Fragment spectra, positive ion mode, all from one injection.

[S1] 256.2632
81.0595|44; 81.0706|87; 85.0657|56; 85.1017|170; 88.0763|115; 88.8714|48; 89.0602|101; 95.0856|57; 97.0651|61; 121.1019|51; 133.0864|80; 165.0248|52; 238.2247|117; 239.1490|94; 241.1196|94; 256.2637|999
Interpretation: C16H34NO+; most likely C16H33NO as [M+H]+. No structure assigned. RT = 655 s

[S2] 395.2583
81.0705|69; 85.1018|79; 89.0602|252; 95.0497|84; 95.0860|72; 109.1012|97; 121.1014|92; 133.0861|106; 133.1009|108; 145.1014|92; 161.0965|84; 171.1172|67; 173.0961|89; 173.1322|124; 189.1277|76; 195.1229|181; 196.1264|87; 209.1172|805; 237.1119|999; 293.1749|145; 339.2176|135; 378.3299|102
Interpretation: Ion formula probably C26H35O3+. A better scan would help confirm this. RT = 656 s

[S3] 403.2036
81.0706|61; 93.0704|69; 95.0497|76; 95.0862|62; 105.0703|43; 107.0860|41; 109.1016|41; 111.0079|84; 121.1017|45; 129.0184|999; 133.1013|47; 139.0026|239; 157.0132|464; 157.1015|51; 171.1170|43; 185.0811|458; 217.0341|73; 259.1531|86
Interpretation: Fragments with one fitting formula: 157.0132 C6H5O5+, 129.0184 C5H5O4+, 111.0079 C5H3O3+, 95.0497 C6H7O+, 93.0704 C7H9+. No formula scored well. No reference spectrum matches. RT = 658 s

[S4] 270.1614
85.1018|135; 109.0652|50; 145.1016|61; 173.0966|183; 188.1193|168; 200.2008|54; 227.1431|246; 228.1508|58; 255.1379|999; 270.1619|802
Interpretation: Fragments with one fitting formula: 85.1018 C6H13+. No formula scored well. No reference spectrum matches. RT = 658 s

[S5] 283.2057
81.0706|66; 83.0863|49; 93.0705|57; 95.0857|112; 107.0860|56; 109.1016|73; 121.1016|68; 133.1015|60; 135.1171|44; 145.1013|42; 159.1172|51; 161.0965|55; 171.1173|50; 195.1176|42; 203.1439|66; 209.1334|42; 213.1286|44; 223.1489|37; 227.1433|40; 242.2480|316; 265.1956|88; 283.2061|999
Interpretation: Neutral losses: H2O to 265.1956, C4H8 to 227.1433. Ion formula C20H27O+; adduct and structure open. Estimated probability 1.00. RT = 659 s

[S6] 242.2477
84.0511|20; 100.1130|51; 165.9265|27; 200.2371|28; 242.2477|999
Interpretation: Neutral losses: C2H2O to 200.2371. C15H32NO+; most likely C15H31NO as [M+H]+. No structure assigned. Estimated probability 0.80. RT = 660 s

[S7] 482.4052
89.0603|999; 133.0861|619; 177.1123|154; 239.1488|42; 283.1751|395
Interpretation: C25H56NO7+; most likely C25H52O7 as [M+NH4]+. No structure assigned. Likely class: Organooxygen compounds. Estimated probability 0.89. RT = 661 s.
Chance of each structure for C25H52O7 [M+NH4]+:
CCCCCCCCCCCCCOCCOCCOCCOCCOCCOCCO: 27%
CCCCCCCCCCCC(C)OCCOCCOCCOCCOCCOCCO (in silico): 8%
something else: 65%

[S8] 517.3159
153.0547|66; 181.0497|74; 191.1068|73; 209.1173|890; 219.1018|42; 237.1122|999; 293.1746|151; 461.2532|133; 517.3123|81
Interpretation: C30H45O7+; most likely C30H44O7 as [M+H]+. No structure assigned. Estimated probability 0.70. RT = 662 s

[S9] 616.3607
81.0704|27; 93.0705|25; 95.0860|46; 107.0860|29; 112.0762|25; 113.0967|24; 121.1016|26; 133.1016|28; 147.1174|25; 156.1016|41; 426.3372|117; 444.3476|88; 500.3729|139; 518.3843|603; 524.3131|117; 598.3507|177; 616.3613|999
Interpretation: Neutral losses: H2O to 598.3507, H3PO4 to 518.3843. Fragments with one fitting formula: 95.0860 C7H11+. Formula candidates: C31H55NO9P+, score 0.86. The first would be C31H54NO9P as [M+H]+. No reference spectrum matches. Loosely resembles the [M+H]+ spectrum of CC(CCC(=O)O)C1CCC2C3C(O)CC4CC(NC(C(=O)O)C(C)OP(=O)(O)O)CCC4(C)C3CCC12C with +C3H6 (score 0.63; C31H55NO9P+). RT = 662 s

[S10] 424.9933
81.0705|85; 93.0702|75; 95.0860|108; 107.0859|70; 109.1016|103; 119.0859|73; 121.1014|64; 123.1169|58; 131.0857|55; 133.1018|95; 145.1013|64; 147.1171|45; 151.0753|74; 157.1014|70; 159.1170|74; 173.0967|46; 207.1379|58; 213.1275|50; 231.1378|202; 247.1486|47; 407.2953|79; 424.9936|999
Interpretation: Fragments with one fitting formula: 159.1170 C12H15+, 109.1016 C8H13+, 95.0860 C7H11+, 93.0702 C7H9+, 81.0705 C6H9+. No formula scored well. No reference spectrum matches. RT = 665 s

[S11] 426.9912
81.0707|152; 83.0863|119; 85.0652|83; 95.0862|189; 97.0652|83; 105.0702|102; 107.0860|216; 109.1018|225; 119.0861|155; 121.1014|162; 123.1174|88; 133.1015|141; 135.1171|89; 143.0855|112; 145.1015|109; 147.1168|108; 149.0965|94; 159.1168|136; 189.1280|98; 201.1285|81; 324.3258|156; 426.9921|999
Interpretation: Fragments with one fitting formula: 159.1168 C12H15+, 119.0861 C9H11+, 109.1018 C8H13+, 107.0860 C8H11+, 95.0862 C7H11+. No formula scored well. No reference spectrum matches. RT = 665 s

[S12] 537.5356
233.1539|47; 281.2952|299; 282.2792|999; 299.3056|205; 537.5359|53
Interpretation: [M+H]+ of C34H68N2O2; probably N-[2-(hexadecanoylamino)ethyl]hexadecanamide, CCCCCCCCCCCCCCCC(=O)NCCNC(=O)CCCCCCCCCCCCCCC or a near isomer. Estimated probability 0.73. RT = 665 s.
Chance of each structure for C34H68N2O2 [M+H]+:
N-[2-(hexadecanoylamino)ethyl]hexadecanamide, CCCCCCCCCCCCCCCC(=O)NCCNC(=O)CCCCCCCCCCCCCCC: 73%
2-hexyl-N-[2-(2-hexyldecanoylamino)ethyl]decanamide, CCCCCCCCC(CCCCCC)C(=O)NCCNC(=O)C(CCCCCC)CCCCCCCC: 4%
something else: 23%

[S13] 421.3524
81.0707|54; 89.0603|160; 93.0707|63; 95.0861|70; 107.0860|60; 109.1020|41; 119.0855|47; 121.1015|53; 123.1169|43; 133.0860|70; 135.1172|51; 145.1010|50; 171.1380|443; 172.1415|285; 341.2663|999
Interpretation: Ion formula probably C23H49O6+. RT = 666 s

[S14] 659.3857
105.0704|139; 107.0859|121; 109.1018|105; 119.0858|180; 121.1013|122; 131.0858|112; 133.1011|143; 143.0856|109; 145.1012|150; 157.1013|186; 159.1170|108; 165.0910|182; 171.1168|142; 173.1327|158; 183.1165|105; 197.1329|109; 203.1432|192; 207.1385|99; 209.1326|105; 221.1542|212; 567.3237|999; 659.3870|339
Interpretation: Fragments with one fitting formula: 173.1327 C13H17+, 171.1168 C13H15+, 157.1013 C12H13+, 119.0858 C9H11+, 105.0704 C8H9+. Formula candidates: C41H56O5P+, score 0.31; C31H55N4O11+, score 0.12. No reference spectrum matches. RT = 668 s

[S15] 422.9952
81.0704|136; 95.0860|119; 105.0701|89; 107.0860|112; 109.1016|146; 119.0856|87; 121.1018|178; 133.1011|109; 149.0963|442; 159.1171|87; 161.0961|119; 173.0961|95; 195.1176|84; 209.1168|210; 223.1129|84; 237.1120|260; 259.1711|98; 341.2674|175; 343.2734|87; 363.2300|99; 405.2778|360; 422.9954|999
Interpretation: Fragments with one fitting formula: 161.0961 C11H13O+, 149.0963 C10H13O+, 109.1016 C8H13+, 95.0860 C7H11+, 81.0704 C6H9+. No formula scored well. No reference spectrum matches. RT = 668 s

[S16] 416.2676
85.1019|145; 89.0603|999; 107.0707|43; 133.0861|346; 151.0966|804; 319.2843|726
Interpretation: [M+NH4]+ of C18H38O7S; probably 2-[2-(2-dodecoxyethoxy)ethoxy]ethyl hydrogen sulfate, CCCCCCCCCCCCOCCOCCOCCOS(=O)(=O)O or a near isomer. Estimated probability 0.70. RT = 669 s.
Chance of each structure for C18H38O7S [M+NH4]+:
2-[2-(2-dodecoxyethoxy)ethoxy]ethyl hydrogen sulfate, CCCCCCCCCCCCOCCOCCOCCOS(=O)(=O)O: 70%
something else: 30%

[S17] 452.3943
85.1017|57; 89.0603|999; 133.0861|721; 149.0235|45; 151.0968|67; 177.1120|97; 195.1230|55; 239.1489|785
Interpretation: [M+NH4]+ of C24H50O6; probably CCCCCCCCCCCCCCOCCOCCOCCOCCOCCO or a near isomer. Estimated probability 0.74. RT = 673 s.
Chance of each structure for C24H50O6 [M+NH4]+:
CCCCCCCCCCCCCCOCCOCCOCCOCCOCCO: 74%
something else: 26%

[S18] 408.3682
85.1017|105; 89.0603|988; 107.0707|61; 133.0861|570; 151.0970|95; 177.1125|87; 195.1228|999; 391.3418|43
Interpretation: Tentatively 2-[2-[2-(2-tetradecoxyethoxy)ethoxy]ethoxy]ethanol, CCCCCCCCCCCCCCOCCOCCOCCOCCO or a related isomer (C22H46O5, [M+NH4]+). Estimated probability 0.64. RT = 675 s.
Chance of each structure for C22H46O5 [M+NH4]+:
2-[2-[2-(2-tetradecoxyethoxy)ethoxy]ethoxy]ethanol, CCCCCCCCCCCCCCOCCOCCOCCOCCO: 64%
something else: 36%

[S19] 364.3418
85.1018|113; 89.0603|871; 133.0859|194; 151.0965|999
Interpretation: Tentatively 2-[2-(2-tetradecoxyethoxy)ethoxy]ethanol, CCCCCCCCCCCCCCOCCOCCOCCO or a related isomer (C20H42O4, [M+NH4]+). Estimated probability 0.60. RT = 676 s.
Chance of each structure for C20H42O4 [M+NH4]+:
2-[2-(2-tetradecoxyethoxy)ethoxy]ethanol, CCCCCCCCCCCCCCOCCOCCOCCO: 60%
something else: 40%

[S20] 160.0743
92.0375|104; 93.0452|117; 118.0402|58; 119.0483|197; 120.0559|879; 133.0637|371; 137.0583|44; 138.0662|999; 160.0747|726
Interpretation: Neutral losses: HCN to 133.0637. Fragments with one fitting formula: 120.0559 C6H6N3+, 118.0402 C6H4N3+, 93.0452 C5H5N2+. No formula scored well. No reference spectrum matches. RT = 677 s

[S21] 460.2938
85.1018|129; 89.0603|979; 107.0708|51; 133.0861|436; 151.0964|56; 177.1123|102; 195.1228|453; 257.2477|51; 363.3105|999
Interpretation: [M+NH4]+ of C20H42O8S; probably CCCCCCCCCCCCOCCOCCOCCOCCOS(=O)(=O)O or a near isomer. Estimated probability 0.75. RT = 677 s.
Chance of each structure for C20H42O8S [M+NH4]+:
CCCCCCCCCCCCOCCOCCOCCOCCOS(=O)(=O)O: 75%
something else: 25%

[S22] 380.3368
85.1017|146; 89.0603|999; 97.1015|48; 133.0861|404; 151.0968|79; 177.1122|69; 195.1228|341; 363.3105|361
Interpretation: Neutral losses: NH3 to 363.3105. [M+NH4]+ of C20H42O5; probably 3,6,9,12-Tetraoxatetracosan-1-ol, CCCCCCCCCCCCOCCOCCOCCOCCO or a near isomer. Estimated probability 0.83. RT = 678 s.
Chance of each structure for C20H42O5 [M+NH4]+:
3,6,9,12-Tetraoxatetracosan-1-ol, CCCCCCCCCCCCOCCOCCOCCOCCO: 83%
2-[2-[2-[2-(3-methylundecoxy)ethoxy]ethoxy]ethoxy]ethanol, CCCCCCCCC(C)CCOCCOCCOCCOCCO: 6%
something else: 11%

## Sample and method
Source given for the study: environmental samples
Instrument: Q Exactive
Preparation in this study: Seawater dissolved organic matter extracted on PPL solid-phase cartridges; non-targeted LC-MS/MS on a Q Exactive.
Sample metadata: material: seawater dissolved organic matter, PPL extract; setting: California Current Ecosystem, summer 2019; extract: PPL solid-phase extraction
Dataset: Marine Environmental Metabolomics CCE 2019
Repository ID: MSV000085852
